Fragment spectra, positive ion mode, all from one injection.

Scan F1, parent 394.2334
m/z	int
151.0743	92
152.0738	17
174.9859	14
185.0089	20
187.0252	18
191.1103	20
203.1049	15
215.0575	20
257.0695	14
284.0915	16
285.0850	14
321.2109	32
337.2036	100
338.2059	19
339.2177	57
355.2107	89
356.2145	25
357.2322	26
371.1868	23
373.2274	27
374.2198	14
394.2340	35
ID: Composition C23H33NNaO3+; not identified further. This ion alone may not settle the call. Elutes at 10.1 min.

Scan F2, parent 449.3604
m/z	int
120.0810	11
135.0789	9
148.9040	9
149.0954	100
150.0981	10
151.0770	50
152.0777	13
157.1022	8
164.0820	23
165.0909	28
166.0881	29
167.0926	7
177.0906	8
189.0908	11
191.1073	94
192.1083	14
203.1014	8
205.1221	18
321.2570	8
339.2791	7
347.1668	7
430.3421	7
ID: Low-mass fragments fit 120.0810 C8H10N+. Elutes at 10.1 min.

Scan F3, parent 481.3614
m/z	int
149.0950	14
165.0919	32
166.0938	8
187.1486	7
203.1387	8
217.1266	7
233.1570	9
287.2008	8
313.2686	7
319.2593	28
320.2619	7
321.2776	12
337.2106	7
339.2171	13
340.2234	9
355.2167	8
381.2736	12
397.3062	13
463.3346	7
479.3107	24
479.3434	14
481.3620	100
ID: Low-mass fragments fit 165.0919 C10H13O2+. Elutes at 10.1 min.

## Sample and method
Source: Homo sapiens
Instrument: maXis
Run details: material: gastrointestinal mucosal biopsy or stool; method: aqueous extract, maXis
Project: Human dataset
Repository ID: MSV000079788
